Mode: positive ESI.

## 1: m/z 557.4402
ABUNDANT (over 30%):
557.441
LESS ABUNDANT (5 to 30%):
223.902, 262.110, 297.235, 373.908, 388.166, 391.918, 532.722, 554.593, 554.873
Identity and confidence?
Ion formula C30H62NaO7+; adduct and structure open. This ion alone may not settle the call. Observed at 511 s.

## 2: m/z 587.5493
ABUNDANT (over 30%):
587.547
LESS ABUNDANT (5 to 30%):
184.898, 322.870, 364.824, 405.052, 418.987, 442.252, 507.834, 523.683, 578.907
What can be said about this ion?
Ion formula C36H72N2NaO2+; adduct and structure open. This ion alone may not settle the call. Observed at 514 s.

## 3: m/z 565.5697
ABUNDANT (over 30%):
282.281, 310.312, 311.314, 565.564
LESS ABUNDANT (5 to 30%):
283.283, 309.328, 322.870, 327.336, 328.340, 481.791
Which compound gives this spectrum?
Best ion formula, uncertain: C36H73N2O2+. Observed at 518 s.

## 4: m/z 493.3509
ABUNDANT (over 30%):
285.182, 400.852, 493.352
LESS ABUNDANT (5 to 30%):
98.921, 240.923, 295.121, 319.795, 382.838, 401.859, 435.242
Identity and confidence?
Best ion formula, uncertain: C27H50NaO6+. This scan alone may not settle the call. Some main peaks are unassigned, so the spectrum may be mixed. Observed at 525 s.

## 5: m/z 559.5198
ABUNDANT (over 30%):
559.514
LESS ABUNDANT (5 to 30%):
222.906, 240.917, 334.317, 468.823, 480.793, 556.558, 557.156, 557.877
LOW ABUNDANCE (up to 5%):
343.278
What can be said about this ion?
Best ion formula, uncertain: C34H68N2NaO2+. This ion alone may not settle the call. Observed at 528 s.

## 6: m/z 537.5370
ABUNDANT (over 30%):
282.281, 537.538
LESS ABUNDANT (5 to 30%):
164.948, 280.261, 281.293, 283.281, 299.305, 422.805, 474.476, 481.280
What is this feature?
Tentatively N-[2-(hexadecanoylamino)ethyl]hexadecanamide, CCCCCCCCCCCCCCCC(=O)NCCNC(=O)CCCCCCCCCCCCCCC or a related isomer (C34H68N2O2, [M+H]+). Likely class: Fatty Acyls. Observed at 530 s.
Ranked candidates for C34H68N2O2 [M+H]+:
  N-[2-(hexadecanoylamino)ethyl]hexadecanamide, CCCCCCCCCCCCCCCC(=O)NCCNC(=O)CCCCCCCCCCCCCCC: 0.66
  other: 0.34
Peak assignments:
  m/z 537.538 precursor
  m/z 299.305 C18H39N2O+
  m/z 282.281 C18H36NO+
  m/z 281.293 C18H37N2+
  m/z 280.261 C18H34NO+

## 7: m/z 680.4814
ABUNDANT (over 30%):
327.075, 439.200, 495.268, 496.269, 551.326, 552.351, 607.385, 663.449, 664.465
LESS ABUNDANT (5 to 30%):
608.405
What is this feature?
Best ion formula, uncertain: C42H67NO4P+. This ion alone may not settle the call. Observed at 534 s.
Peak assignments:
  m/z 663.449 C42H64O4P+
  m/z 607.385 C38H56O4P+
  m/z 551.326 C34H48O4P+
  m/z 495.268 C30H40O4P+
  m/z 439.200 C26H32O4P+
  m/z 327.075 C18H16O4P+

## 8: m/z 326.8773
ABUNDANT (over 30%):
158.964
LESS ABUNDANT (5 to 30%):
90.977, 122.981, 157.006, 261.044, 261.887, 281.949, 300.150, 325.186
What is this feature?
Likely salt cluster ion: C2H4O4Cl2F3Na3K+. This scan alone may not settle the call. Observed at 535 s.

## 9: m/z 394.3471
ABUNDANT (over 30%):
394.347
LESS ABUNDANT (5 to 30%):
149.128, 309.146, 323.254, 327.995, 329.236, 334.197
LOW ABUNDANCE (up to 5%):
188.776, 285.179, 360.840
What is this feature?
Best ion formula, uncertain: C28H44N+. This scan alone may not settle the call. Observed at 539 s.

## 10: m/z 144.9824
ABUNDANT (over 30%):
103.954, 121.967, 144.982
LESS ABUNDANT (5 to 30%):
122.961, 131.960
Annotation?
Reads as inorganic or metal-containing ion. Observed at 540 s.

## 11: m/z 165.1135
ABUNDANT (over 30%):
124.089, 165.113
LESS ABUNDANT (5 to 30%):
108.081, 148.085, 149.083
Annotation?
Best ion formula, uncertain: C8H13N4+. Observed at 546 s.
Peak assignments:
  m/z 165.113 precursor
  m/z 149.083 C7H9N4+
  m/z 148.085 C8H10N3+
  m/z 108.081 C7H10N+

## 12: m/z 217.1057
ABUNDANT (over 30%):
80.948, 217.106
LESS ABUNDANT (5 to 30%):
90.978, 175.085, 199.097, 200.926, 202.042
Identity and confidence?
Reads as inorganic or metal-containing ion. This scan alone may not settle the call. Observed at 555 s.

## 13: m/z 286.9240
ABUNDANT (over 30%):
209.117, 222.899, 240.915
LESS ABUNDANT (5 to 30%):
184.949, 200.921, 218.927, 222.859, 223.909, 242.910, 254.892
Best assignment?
Reads as inorganic or metal-containing ion. This scan alone may not settle the call. Observed at 555 s.

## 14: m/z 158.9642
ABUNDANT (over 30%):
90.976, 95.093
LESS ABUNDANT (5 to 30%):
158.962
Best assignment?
Likely salt cluster ion: C2H2O4Na3+. This scan alone may not settle the call. Observed at 562 s.

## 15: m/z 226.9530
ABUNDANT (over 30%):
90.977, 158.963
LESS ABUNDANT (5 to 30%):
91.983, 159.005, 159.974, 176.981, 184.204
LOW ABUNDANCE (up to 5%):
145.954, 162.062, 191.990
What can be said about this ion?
Likely salt cluster ion: C3HO4F3Na3+. This scan alone may not settle the call. Observed at 570 s.

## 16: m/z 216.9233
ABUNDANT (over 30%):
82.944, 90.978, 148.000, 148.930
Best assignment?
Likely salt cluster ion: C2O2ClF3Na3+. This scan alone may not settle the call. Observed at 577 s.

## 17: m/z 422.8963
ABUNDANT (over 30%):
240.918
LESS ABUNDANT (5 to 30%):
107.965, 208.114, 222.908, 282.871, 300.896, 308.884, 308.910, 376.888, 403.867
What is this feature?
Neutral losses: CH2O2 to 376.888. Candidate ion formulas, none certain: C11H8BrN2O7S2+, score 0.23. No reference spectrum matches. Observed at 578 s.

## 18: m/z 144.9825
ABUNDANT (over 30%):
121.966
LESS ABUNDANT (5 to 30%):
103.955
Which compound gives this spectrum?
Best ion formula, uncertain: C5H2N2NaS+. This scan alone may not settle the call. Some main peaks are unassigned, so the spectrum may be mixed. Observed at 580 s.

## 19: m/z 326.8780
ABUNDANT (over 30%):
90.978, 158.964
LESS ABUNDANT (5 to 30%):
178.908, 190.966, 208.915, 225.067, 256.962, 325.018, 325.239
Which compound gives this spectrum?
Reads as inorganic or metal-containing ion. Observed at 581 s.

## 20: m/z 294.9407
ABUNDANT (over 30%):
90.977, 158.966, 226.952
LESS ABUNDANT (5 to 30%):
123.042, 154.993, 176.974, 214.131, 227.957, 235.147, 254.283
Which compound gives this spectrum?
Likely salt cluster ion: C4O4F6Na3+. Observed at 583 s.

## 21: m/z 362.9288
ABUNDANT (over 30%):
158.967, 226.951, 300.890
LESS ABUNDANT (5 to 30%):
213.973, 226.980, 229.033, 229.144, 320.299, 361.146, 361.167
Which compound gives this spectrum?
Reads as inorganic or metal-containing ion. This scan alone may not settle the call. Observed at 588 s.

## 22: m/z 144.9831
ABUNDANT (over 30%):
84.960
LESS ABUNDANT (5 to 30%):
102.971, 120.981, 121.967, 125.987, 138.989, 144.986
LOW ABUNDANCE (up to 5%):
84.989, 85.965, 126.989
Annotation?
Reads as inorganic or metal-containing ion. Observed at 598 s.

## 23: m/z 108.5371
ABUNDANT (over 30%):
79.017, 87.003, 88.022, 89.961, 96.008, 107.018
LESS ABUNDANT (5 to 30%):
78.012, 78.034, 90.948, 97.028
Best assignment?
Reads as inorganic or metal-containing ion. This scan alone may not settle the call. Observed at 600 s.

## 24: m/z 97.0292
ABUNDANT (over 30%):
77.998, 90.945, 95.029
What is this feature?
Best ion formula, uncertain: C5H5O2+. This scan alone may not settle the call. Observed at 600 s.

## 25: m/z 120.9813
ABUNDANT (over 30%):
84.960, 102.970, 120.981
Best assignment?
Neutral losses: H2O to 102.970, 2 H2O to 84.960. No formula scored well. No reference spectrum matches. Observed at 600 s.

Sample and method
Organism or sample type: Homo sapiens
Instrument: maXis
Preparation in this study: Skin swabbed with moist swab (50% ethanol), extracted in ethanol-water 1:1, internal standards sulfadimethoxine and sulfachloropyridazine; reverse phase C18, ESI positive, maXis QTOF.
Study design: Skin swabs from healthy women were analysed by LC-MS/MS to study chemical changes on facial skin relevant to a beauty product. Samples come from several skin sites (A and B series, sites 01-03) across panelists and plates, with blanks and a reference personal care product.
Sample: material: facial skin swab; extract: ethanol-water 1:1; method: C18 reverse phase, ESI positive, maXis; clinical group: healthy
Title: Shiseido skin samples
Repository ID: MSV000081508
